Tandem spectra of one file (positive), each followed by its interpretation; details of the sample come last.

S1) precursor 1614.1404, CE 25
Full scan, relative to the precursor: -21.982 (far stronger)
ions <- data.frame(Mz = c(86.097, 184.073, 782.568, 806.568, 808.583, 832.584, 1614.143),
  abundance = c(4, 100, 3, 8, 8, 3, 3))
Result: Tentative composition C90H164N2NaO16P2+. Elutes at 524 s.
Fragment ions: 86.097 C5H12N+ | 1614.143 C90H164N2NaO16P2+ precursor

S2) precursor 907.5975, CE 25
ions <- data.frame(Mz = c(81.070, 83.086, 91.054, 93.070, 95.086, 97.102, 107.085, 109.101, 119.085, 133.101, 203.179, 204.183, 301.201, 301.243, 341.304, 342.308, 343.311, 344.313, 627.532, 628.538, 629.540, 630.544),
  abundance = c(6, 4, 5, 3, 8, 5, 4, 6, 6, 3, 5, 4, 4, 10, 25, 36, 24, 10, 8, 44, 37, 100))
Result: Tentative composition C46H88N2O13P+. This ion alone may not settle the call. Elutes at 523 s.
Fragment ions: 81.070 C6H9+ | 83.086 C6H11+ | 91.054 C7H7+ | 95.086 C7H11+ | 97.102 C7H13+ | 109.101 C8H13+ | 119.085 C9H11+ | 341.304 C21H41O3+ | 343.311 C23H39N2+ | 627.532 C36H71N2O6+

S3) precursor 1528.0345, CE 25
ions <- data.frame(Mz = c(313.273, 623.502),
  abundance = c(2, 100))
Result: Composition C86H149N2O16P2+; not identified further. This ion alone may not settle the call. Some main peaks are unassigned, so the spectrum may be mixed. Elutes at 523 s.

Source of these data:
Organism or sample type: Mus musculus
MS platform: Thermo Q Exactive Plus Orbitrap
Method: positive mode, reversed phase C18
Treatment: 24 h fasting then N-acetylcysteine
Material: liver
Genotype: wild type
Time: 3 h NAC
Sample: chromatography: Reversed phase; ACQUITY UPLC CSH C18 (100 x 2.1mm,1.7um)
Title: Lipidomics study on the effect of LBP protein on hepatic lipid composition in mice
